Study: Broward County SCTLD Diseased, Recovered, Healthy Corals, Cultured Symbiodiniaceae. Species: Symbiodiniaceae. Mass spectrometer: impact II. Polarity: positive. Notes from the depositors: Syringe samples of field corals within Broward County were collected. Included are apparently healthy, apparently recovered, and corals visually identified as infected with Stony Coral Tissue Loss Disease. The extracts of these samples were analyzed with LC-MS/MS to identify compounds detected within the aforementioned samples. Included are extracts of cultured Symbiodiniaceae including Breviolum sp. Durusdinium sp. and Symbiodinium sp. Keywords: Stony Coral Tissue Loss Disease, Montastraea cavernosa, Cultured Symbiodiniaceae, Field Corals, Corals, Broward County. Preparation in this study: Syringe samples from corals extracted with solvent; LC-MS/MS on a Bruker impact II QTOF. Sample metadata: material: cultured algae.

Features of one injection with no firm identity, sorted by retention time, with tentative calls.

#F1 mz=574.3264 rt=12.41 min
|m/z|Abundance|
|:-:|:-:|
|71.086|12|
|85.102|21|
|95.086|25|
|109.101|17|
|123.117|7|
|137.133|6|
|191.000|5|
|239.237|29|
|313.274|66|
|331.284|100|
Tentatively the lipid SQMG 16:0 (C25H48O11S, [M+NH4]+).
Peaks: 71.086 C5H11+; 85.102 C6H13+; 95.086 C7H11+; 109.101 C8H13+; 123.117 C9H15+; 137.133 C10H17+; 191.000 C6H7O5S+; 239.237 C16H31O+; 313.274 C19H37O3+; 331.284 C19H39O4+

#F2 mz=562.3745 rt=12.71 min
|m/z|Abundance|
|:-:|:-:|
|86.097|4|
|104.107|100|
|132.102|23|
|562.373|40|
Tentatively LDGCC 22:6, CCC=CCC=CCC=CCC=CCC=CCC=CCCC(=O)OCC(O)COC(OCC[N+](C)(C)C)C(=O)[O-] or a related isomer (C32H51NO7, [M+H]+).
Peaks: 86.097 C5H12N+; 104.107 C5H14NO+; 132.102 C6H14NO2+; 562.373 precursor
Ranked candidates for C32H51NO7 [M+H]+: LDGCC 22:6, CCC=CCC=CCC=CCC=CCC=CCC=CCCC(=O)OCC(O)COC(OCC[N+](C)(C)C)C(=O)[O-] (67%); CCC=CCC=CCC=CCC=CCC=CCC=CCCC(=O)OC(CO)COC(OCC[N+](C)(C)C)C(=O)[O-] (in silico) (3%); not listed (30%)

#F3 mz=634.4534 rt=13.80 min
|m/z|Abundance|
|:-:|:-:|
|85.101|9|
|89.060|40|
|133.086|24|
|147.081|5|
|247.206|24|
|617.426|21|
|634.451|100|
[M+NH4]+ of C33H60O10; probably Nonoxynol-9, CCCCCCCCCc1ccc(OCCOCCOCCOCCOCCOCCOCCOCCOCCO)cc1 or a near isomer. This scan alone may not settle the call.
Peaks: 85.101 C6H13+; 89.060 C4H9O2+; 133.086 C6H13O3+; 147.081 C10H11O+; 247.206 C17H27O+; 617.426 C33H61O10+ (NH3 lost); 634.451 precursor
Ranked candidates for C33H60O10 [M+NH4]+: Nonoxynol-9, CCCCCCCCCc1ccc(OCCOCCOCCOCCOCCOCCOCCOCCOCCO)cc1 (45%); CCC(C)CCC(CC)c1ccc(OCCOCCOCCOCCOCCOCCOCCOCCOCCO)cc1 (4%); CCC(C)CC(C)(CC)c1ccc(OCCOCCOCCOCCOCCOCCOCCOCCOCCO)cc1 (3%); not listed (48%)

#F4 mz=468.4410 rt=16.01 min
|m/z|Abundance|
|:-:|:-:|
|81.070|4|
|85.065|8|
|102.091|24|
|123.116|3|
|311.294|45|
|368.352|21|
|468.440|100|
[M+H]+ of C29H57NO3; probably CCCCCCCCCCCCCCCCCC(=O)OCCN1C(C)(C)CC(O)CC1(C)C or a near isomer.
Peaks: 81.070 C6H9+; 85.065 C5H9O+; 102.091 C5H12NO+; 123.116 C9H15+; 311.294 C20H39O2+; 368.352 C23H46NO2+; 468.440 precursor
Ranked candidates for C29H57NO3 [M+H]+: CCCCCCCCCCCCCCCCCC(=O)OCCN1C(C)(C)CC(O)CC1(C)C (71%); not listed (29%)

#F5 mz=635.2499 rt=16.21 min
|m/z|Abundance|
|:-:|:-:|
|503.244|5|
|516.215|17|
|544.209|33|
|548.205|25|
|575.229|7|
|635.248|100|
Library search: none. Tentative formulas, best first: C35H39O11+ 0.16. Mass differences fit C2H4O2 to 575.229.

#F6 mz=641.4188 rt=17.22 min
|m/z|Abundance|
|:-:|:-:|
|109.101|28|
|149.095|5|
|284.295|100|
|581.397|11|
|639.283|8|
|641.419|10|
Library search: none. Formula: undetermined. Mass differences fit C2H4O2 to 581.397. Low-mass fragments fit 109.101 C8H13+.

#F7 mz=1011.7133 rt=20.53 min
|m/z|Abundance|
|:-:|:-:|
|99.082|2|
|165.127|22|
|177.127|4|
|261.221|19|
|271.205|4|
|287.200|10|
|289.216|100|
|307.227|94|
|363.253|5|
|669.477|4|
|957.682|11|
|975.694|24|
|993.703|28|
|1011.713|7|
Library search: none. Formula: undetermined. Mass differences fit H2O to 993.703, 2 H2O to 975.694, 3 H2O to 957.682.

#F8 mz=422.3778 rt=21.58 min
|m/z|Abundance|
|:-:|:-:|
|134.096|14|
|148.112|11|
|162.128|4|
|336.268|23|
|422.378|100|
Likely formula C30H47N ([M+H]+, ion C30H48N+).
Peaks: 134.096 C9H12N+; 148.112 C10H14N+; 162.128 C11H16N+; 336.268 C24H34N+ (C6H14 lost); 422.378 precursor

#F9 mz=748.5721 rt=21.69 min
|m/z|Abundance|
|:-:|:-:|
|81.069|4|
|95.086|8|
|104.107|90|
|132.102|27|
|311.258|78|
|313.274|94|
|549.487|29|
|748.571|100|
Likely formula C44H77NO8 ([M+H]+, ion C44H78NO8+).
Peaks: 81.069 C6H9+; 95.086 C7H11+; 104.107 C5H14NO+; 132.102 C6H14NO2+; 311.258 C19H35O3+; 313.274 C19H37O3+; 549.487 C35H65O4+; 748.571 precursor
